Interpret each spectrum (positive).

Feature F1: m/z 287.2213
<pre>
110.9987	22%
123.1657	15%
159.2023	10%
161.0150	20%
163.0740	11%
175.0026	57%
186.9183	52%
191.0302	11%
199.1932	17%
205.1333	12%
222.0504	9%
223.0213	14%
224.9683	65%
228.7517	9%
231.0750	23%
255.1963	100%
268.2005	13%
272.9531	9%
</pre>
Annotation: Ion formula probably C16H31O4+. Much of the strong signal is not assigned to this ion. Elutes at 4170 s. Collision energy 35.

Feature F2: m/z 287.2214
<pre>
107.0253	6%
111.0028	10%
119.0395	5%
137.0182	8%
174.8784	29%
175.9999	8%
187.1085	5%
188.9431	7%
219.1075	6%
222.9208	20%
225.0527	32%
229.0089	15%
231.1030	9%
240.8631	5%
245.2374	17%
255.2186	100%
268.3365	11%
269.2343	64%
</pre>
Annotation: Ion formula probably C16H31O4+. Much of the strong signal is not assigned to this ion. Elutes at 4192 s. Collision energy 35.

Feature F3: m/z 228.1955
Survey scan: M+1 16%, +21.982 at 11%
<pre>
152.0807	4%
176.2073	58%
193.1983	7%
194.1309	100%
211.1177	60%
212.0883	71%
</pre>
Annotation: Ion formula probably C13H26NO2+. Much of the strong signal is not assigned to this ion. Elutes at 4200 s. Collision energy 35.

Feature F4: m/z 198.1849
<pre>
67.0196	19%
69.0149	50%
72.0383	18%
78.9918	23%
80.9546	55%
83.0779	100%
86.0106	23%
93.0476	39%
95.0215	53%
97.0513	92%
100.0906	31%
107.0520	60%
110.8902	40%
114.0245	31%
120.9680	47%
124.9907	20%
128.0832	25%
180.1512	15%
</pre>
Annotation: Ion formula probably C12H24NO+. Much of the strong signal is not assigned to this ion. Elutes at 4226 s. Collision energy 35.

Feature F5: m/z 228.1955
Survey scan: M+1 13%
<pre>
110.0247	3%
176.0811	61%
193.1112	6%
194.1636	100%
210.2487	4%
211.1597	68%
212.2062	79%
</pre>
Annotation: Ion formula probably C13H26NO2+. Much of the strong signal is not assigned to this ion. Elutes at 4226 s. Collision energy 35.

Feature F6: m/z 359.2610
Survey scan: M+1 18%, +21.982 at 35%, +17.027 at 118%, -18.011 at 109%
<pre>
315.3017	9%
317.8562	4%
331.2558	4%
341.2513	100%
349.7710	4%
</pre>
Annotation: Candidate ion formulas, none certain: C20H39O3S+ (28% of fragment height). Losses from the precursor: H2O to 341.2513. Elutes at 4218 s. Collision energy 35.

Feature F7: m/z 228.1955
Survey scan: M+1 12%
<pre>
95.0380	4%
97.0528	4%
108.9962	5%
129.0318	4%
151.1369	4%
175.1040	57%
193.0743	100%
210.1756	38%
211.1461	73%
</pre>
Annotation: Ion formula probably C13H26NO2+. Much of the strong signal is not assigned to this ion. Elutes at 4235 s. Collision energy 35.

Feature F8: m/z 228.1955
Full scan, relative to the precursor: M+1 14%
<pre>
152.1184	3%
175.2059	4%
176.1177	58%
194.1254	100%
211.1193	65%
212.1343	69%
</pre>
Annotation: Ion formula probably C13H26NO2+. Much of the strong signal is not assigned to this ion. Elutes at 4222 s. Collision energy 35.

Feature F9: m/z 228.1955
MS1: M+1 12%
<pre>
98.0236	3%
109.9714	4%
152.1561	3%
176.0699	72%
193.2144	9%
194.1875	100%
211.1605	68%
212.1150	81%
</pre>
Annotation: Ion formula probably C13H26NO2+. This scan alone may not settle the call. Much of the strong signal is not assigned to this ion. Elutes at 4198 s. Collision energy 35.

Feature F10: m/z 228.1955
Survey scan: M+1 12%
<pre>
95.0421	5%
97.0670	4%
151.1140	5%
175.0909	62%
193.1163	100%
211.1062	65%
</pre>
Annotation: Ion formula probably C13H26NO2+. This scan alone may not settle the call. Much of the strong signal is not assigned to this ion. Elutes at 4207 s. Collision energy 35.

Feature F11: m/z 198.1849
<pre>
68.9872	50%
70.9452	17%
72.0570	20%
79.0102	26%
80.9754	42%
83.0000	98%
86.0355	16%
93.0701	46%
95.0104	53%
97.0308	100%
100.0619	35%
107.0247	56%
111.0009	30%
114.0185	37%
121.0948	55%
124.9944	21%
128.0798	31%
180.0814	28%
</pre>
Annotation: Ion formula probably C12H24NO+. Much of the strong signal is not assigned to this ion. Elutes at 4200 s. Collision energy 35.

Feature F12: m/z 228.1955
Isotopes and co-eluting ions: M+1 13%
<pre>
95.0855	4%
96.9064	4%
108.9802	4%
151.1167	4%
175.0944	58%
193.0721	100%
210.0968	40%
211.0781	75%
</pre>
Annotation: Ion formula probably C13H26NO2+. Much of the strong signal is not assigned to this ion. Elutes at 4233 s. Collision energy 35.

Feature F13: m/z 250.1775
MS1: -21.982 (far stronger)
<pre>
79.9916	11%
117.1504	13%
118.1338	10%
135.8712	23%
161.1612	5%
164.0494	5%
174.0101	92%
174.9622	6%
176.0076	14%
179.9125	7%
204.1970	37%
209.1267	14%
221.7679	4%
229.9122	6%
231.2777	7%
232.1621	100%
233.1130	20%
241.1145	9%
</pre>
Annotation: Ion formula probably C13H25NNaO2+. This ion alone may not settle the call. Much of the strong signal is not assigned to this ion. Elutes at 4207 s. Collision energy 35.

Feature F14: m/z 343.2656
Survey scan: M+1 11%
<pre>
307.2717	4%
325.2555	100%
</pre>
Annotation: Candidate ion formulas, none certain: C20H39O2S+ (59% of fragment height). Losses from the precursor: H2O to 325.2555. Elutes at 4217 s. Collision energy 35.

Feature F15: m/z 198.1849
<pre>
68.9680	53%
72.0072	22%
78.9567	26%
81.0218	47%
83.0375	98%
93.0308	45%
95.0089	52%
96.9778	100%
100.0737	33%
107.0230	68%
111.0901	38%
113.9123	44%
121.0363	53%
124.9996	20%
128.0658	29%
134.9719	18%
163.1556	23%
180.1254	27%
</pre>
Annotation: Ion formula probably C12H24NO+. Much of the strong signal is not assigned to this ion. Elutes at 4198 s. Collision energy 35.

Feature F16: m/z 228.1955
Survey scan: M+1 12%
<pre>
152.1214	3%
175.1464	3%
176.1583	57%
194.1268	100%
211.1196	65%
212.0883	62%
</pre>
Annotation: Ion formula probably C13H26NO2+. Much of the strong signal is not assigned to this ion. Elutes at 4224 s. Collision energy 35.

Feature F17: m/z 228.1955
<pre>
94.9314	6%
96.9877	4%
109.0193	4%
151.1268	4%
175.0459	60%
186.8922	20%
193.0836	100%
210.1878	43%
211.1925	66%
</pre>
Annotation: Ion formula probably C13H26NO2+. Much of the strong signal is not assigned to this ion. Elutes at 4180 s. Collision energy 35.

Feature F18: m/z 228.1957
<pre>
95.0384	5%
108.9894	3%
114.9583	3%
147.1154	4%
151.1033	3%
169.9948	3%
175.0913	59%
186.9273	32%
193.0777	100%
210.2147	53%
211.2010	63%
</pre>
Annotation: Ion formula probably C13H26NO2+. Much of the strong signal is not assigned to this ion. Elutes at 4178 s. Collision energy 35.

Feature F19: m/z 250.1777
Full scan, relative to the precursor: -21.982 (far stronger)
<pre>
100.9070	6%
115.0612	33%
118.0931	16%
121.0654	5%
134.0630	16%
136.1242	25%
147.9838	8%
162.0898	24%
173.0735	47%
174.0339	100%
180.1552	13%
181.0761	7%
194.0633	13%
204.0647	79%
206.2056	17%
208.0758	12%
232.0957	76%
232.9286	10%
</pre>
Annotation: Ion formula probably C13H25NNaO2+. This ion alone may not settle the call. Much of the strong signal is not assigned to this ion. Elutes at 4204 s. Collision energy 35.

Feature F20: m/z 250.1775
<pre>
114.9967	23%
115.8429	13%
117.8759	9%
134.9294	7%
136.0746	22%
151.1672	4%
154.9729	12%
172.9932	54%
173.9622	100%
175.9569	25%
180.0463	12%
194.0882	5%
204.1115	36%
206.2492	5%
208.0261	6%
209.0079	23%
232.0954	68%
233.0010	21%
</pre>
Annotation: Ion formula probably C13H25NNaO2+. This ion alone may not settle the call. Much of the strong signal is not assigned to this ion. The spectrum may be mixed. Elutes at 4229 s. Collision energy 35.

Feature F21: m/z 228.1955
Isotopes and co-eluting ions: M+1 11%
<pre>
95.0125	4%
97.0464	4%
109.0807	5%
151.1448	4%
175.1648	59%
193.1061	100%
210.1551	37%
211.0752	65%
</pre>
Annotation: Ion formula probably C13H26NO2+. This scan alone may not settle the call. Much of the strong signal is not assigned to this ion. Elutes at 4205 s. Collision energy 35.

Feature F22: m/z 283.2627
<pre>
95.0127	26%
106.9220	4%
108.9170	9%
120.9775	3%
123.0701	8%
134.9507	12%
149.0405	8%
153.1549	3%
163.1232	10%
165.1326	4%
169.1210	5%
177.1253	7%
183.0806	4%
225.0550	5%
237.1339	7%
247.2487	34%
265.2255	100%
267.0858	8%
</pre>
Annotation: Not annotated. Elutes at 4190 s. Collision energy 35.

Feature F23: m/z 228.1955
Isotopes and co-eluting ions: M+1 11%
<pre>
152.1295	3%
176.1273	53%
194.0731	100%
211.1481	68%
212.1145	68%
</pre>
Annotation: Ion formula probably C13H26NO2+. Much of the strong signal is not assigned to this ion. Elutes at 4197 s. Collision energy 35.

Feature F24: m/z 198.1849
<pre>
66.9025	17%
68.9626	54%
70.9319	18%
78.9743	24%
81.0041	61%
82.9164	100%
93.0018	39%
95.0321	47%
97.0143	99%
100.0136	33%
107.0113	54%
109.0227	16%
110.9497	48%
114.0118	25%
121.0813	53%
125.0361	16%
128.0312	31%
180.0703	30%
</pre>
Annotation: Ion formula probably C12H24NO+. Much of the strong signal is not assigned to this ion. Elutes at 4224 s. Collision energy 35.

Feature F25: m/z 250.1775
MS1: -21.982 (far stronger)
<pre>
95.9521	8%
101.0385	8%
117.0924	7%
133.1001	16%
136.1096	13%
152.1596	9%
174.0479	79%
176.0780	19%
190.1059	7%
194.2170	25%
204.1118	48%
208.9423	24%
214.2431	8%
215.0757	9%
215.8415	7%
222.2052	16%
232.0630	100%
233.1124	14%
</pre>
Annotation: Ion formula probably C13H25NNaO2+. This ion alone may not settle the call. Much of the strong signal is not assigned to this ion. Elutes at 4234 s. Collision energy 35.

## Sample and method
Acquired on: LTQ-FT (Thermo Fisher Scientific)
Sample: blank injection
Title: LC-MS analysis of parsley
Repository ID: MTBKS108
